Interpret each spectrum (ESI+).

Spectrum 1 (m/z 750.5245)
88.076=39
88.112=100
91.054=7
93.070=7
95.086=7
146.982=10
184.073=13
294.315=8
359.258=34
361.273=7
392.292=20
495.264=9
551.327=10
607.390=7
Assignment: Fragments with one fitting formula: 95.086 C7H11+, 93.070 C7H9+, 91.054 C7H7+, 88.112 C5H14N+, 88.076 C4H10NO+. Formula: undetermined. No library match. Eluted at 1602 s.

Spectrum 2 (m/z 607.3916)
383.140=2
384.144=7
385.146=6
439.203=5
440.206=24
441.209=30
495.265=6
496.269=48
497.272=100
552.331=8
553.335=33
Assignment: Best ion formula, uncertain: C38H56O4P+. A better scan would help confirm this. Much of the strong signal is not assigned to this ion. Eluted at 1603 s.

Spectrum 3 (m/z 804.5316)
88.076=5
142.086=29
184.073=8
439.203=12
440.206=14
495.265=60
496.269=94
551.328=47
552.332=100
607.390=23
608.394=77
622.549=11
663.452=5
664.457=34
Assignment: Fragments with one fitting formula: 142.086 C7H12NO2+, 88.076 C4H10NO+. Formula: undetermined. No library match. Eluted at 1603 s.

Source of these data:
Sample origin: Homo sapiens
Acquired on: Orbitrap Eclipse
Sample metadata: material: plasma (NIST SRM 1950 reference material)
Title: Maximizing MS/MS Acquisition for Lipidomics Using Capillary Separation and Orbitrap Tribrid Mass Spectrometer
Keywords: lipidomics, nanoLC, tribrid instrument
Repository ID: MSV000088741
